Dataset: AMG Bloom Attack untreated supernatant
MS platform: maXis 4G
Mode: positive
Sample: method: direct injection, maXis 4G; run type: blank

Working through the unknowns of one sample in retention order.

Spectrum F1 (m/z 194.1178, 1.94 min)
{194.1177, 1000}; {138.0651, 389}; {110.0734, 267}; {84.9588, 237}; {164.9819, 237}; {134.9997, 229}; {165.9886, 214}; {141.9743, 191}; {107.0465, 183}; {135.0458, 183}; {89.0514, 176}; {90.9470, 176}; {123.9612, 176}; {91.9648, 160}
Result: Ion formula probably C11H16NO2+. Much of the strong signal is not assigned to this ion.

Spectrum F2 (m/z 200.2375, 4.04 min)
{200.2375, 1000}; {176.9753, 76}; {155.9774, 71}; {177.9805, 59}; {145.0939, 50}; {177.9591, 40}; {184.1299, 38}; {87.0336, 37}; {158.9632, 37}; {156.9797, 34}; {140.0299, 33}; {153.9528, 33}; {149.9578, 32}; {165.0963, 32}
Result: Ion formula probably C13H30N+.

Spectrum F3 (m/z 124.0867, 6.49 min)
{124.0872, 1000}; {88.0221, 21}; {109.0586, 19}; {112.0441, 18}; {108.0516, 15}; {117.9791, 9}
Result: Ion formula probably C6H10N3+.

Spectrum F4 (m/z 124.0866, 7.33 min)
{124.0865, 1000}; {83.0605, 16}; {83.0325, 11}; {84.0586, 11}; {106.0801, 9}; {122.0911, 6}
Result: Ion formula probably C6H10N3+.

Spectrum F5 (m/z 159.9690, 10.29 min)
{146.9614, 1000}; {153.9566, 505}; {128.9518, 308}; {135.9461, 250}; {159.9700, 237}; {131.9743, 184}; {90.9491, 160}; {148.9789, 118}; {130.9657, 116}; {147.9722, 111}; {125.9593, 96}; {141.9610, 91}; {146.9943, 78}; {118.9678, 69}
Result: Likely inorganic or metal-containing ion.
